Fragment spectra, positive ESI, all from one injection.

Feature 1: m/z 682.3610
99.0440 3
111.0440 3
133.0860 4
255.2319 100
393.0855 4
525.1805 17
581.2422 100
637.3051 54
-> Ranked ion formulas (unconfirmed): C31H56NO15+ (score 0.29, explains 95%). Mass differences fit C2H7N to 637.3051. Retention time: 1046 s.

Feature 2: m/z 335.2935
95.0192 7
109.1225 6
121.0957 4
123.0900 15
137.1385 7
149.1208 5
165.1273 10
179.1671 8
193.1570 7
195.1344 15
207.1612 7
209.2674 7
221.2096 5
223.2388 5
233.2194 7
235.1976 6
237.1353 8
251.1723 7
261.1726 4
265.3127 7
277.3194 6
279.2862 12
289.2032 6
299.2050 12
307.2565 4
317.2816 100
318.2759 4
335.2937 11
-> The ion is C22H39O2+. A better scan would help confirm this. Retention time: 1066 s.

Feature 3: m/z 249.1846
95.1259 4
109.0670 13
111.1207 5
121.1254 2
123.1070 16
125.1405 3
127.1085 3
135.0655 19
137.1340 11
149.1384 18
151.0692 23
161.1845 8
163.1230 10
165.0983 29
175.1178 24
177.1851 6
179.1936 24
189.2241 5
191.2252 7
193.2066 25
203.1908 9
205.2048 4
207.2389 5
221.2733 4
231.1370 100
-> The ion is C16H25O2+. A better scan would help confirm this. Much of the strong signal is not assigned to this ion. Retention time: 1042 s.

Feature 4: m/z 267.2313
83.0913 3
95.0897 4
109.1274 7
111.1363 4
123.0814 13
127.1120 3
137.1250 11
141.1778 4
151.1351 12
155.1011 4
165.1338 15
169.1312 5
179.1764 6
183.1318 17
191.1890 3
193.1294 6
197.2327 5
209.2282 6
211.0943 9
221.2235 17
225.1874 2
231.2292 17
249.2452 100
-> Ion formula probably C17H31O2+. A better scan would help confirm this. Much of the strong signal is not assigned to this ion. Retention time: 1046 s.

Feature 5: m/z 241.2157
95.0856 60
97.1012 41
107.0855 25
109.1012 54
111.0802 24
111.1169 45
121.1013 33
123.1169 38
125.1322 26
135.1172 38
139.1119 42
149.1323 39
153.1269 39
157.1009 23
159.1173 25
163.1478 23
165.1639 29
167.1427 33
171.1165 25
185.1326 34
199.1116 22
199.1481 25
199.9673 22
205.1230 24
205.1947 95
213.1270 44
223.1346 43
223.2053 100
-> Likely formula C15H28O2 ([M+H]+, ion C15H29O2+). Retention time: 1054 s.
Peaks: 95.0856: C7H11+ (C8H18O2 lost) | 97.1012: C7H13+ (C8H16O2 lost) | 107.0855: C8H11+ (C7H18O2 lost) | 109.1012: C8H13+ (C7H16O2 lost) | 111.0802: C7H11O+ (C8H18O lost) | 111.1169: C8H15+ (C7H14O2 lost) | 121.1013: C9H13+ (C6H16O2 lost) | 123.1169: C9H15+ (C6H14O2 lost) | 125.1322: C9H17+ (C6H12O2 lost) | 139.1119: C9H15O+ (C6H14O lost) | 153.1269: C10H17O+ (C5H12O lost) | 163.1478: C12H19+ (C3H10O2 lost) | 165.1639: C12H21+ (C3H8O2 lost) | 167.1427: C11H19O+ (C4H10O lost) | 205.1947: C15H25+ (2 H2O lost) | 223.2053: C15H27O+ (H2O lost)

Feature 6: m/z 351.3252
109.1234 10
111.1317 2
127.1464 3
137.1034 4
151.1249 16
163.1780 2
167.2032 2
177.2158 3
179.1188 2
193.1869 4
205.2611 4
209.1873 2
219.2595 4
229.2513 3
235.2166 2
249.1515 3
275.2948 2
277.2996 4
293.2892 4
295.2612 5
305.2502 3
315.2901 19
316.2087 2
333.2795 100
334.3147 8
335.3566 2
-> Ion formula probably C23H43O2+. A better scan would help confirm this. Much of the strong signal is not assigned to this ion. Retention time: 1069 s.

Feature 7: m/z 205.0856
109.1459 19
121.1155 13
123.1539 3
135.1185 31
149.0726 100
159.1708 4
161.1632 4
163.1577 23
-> The ion is C12H13O3+. A better scan would help confirm this. Much of the strong signal is not assigned to this ion. Retention time: 1053 s.

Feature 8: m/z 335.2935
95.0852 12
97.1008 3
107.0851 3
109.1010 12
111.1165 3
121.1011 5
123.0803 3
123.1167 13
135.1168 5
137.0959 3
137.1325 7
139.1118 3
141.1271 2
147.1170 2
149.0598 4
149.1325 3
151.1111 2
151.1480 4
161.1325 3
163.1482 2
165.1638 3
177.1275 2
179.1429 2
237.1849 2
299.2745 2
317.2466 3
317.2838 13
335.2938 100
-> Likely formula C22H38O2 ([M+H]+, ion C22H39O2+). Likely class: Fatty Acyls. Retention time: 1065 s.
Peaks: 95.0852: C7H11+ | 97.1008: C7H13+ | 107.0851: C8H11+ | 109.1010: C8H13+ | 111.1165: C8H15+ | 121.1011: C9H13+ | 123.0803: C8H11O+ | 123.1167: C9H15+ | 135.1168: C10H15+ | 137.0959: C9H13O+ (C13H26O lost) | 137.1325: C10H17+ (C12H22O2 lost) | 139.1118: C9H15O+ (C13H24O lost) | 141.1271: C9H17O+ (C13H22O lost) | 147.1170: C11H15+ (C11H24O2 lost) | 149.1325: C11H17+ (C11H22O2 lost) | 151.1111: C10H15O+ (C12H24O lost) | 151.1480: C11H19+ (C11H20O2 lost) | 161.1325: C12H17+ (C10H22O2 lost) | 163.1482: C12H19+ (C10H20O2 lost) | 165.1638: C12H21+ (C10H18O2 lost) | 177.1275: C12H17O+ (C10H22O lost) | 179.1429: C12H19O+ (C10H20O lost) | 237.1849: C15H25O2+ (C7H14 lost) | 299.2745: C22H35+ (2 H2O lost) | 317.2838: C22H37O+ (H2O lost) | 335.2938: C22H39O2+ precursor

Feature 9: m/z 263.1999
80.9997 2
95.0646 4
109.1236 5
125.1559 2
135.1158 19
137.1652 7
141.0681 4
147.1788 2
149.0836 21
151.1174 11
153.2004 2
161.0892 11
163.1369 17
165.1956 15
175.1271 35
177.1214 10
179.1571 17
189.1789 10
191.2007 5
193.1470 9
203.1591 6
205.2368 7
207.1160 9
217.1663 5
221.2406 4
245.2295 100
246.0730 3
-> The ion is C17H27O2+. A better scan would help confirm this. Much of the strong signal is not assigned to this ion. Retention time: 1051 s.

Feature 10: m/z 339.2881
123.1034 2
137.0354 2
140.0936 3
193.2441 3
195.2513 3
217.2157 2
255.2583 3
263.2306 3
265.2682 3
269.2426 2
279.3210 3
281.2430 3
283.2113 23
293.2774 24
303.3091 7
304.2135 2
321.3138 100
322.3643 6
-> The ion is C21H39O3+. A better scan would help confirm this. Much of the strong signal is not assigned to this ion. Retention time: 1057 s.

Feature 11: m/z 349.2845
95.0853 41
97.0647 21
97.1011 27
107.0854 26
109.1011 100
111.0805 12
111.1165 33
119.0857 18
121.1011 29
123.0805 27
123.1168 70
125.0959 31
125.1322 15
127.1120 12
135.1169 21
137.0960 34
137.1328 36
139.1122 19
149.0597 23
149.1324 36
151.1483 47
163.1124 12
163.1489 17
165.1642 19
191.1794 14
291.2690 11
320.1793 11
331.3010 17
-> Small ions: 165.1642 C12H21+, 163.1124 C11H15O+, 151.1483 C11H19+, 149.1324 C11H17+, 139.1122 C9H15O+, 137.1328 C10H17+, 137.0960 C9H13O+, 135.1169 C10H15+, 127.1120 C8H15O+, 125.1322 C9H17+, 125.0959 C8H13O+, 123.1168 C9H15+, 123.0805 C8H11O+, 121.1011 C9H13+, 119.0857 C9H11+, 111.1165 C8H15+, 111.0805 C7H11O+, 109.1011 C8H13+, 107.0854 C8H11+, 97.1011 C7H13+, 97.0647 C6H9O+, 95.0853 C7H11+. Retention time: 1089 s.

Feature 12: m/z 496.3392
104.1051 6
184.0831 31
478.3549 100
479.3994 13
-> Ion formula probably C24H51NO7P+. Much of the strong signal is not assigned to this ion. Retention time: 1041 s.

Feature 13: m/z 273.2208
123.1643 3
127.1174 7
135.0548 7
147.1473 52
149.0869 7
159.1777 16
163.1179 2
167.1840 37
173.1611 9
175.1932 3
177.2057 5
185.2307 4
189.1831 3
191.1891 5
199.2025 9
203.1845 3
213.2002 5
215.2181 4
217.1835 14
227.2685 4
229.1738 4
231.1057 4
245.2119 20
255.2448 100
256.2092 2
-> The ion is C19H29O+. A better scan would help confirm this. Much of the strong signal is not assigned to this ion. Retention time: 1039 s.

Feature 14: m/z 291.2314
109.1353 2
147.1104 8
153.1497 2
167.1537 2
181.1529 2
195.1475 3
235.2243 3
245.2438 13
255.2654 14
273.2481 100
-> The ion is C19H31O2+. A better scan would help confirm this. Much of the strong signal is not assigned to this ion. Retention time: 1060 s.

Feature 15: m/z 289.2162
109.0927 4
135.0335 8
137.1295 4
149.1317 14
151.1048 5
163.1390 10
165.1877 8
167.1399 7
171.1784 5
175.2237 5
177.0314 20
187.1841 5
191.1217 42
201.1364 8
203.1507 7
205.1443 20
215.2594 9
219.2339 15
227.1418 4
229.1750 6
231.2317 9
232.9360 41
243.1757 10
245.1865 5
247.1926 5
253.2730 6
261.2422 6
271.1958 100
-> The ion is C19H29O2+. A better scan would help confirm this. Much of the strong signal is not assigned to this ion. Retention time: 1065 s.

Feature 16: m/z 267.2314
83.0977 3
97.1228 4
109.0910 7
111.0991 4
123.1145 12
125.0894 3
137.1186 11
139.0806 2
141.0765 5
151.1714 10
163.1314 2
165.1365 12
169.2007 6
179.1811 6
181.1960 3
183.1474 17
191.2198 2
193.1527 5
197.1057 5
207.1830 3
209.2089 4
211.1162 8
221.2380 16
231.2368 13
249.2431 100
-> The ion is C17H31O2+. A better scan would help confirm this. Much of the strong signal is not assigned to this ion. Retention time: 1112 s.

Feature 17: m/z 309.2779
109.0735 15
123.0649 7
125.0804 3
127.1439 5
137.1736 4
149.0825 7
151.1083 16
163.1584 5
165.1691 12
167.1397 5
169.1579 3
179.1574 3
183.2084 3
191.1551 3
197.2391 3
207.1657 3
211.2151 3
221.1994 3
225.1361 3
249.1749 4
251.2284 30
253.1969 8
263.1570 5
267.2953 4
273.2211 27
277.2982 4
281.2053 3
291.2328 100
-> The ion is C20H37O2+. A better scan would help confirm this. Much of the strong signal is not assigned to this ion. Retention time: 1083 s.

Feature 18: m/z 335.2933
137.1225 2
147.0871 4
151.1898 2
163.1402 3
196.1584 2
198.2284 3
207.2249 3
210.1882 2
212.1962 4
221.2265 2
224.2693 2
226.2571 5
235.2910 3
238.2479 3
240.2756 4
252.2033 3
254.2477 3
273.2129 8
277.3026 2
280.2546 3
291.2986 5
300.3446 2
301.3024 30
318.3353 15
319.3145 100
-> The ion is C22H39O2+. A better scan would help confirm this. Much of the strong signal is not assigned to this ion. Retention time: 1058 s.

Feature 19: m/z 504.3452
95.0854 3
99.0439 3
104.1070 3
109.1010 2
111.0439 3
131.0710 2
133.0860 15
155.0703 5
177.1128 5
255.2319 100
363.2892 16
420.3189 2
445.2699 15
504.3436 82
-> Ranked ion formulas (unconfirmed): C26H51NO6P+ (score 0.57, explains 89%). Top candidate: [M+H]+ of C26H50NO6P. Assuming C26H51NO6P+: main product ions: 445.2699 C23H42O6P+, 363.2892 C23H39O3+, 255.2319 C16H31O2+, 155.0703 C8H11O3+. Retention time: 1073 s.

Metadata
Sample origin: Homo sapiens
Acquired on: LTQ Orbitrap Velos
This injection: extract: MPLEx chloroform phase (lipids); method: lipidomics, positive mode, HSS T3 column, LTQ Orbitrap Velos; treatment: icMERS-CoV infection; time: 24 h; material: primary human microvascular endothelial cells
Title: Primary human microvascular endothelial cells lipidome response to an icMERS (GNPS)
Keywords: omics, lipidomics, MERS-CoV
